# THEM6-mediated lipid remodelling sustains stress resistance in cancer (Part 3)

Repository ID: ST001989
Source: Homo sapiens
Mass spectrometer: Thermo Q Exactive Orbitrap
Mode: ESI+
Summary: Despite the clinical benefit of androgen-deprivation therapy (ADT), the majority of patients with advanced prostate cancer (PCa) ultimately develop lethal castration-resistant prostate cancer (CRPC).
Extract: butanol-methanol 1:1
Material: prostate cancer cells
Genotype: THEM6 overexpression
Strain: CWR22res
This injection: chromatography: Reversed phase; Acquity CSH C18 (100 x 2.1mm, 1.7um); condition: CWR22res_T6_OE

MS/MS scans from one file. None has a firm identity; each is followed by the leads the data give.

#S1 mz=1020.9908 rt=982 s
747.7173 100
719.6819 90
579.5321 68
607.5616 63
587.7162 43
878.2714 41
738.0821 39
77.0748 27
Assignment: Likely formula C65H126O6 ([M+NH4]+, ion C65H130NO6+).

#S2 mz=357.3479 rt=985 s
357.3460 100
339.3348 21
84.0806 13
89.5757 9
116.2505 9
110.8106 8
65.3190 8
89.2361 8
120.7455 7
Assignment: Ion formula probably C21H45N2O2+.

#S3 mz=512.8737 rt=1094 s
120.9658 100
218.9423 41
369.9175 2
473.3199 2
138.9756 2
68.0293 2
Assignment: Reads as inorganic or metal-containing ion. Confidence 0.65.
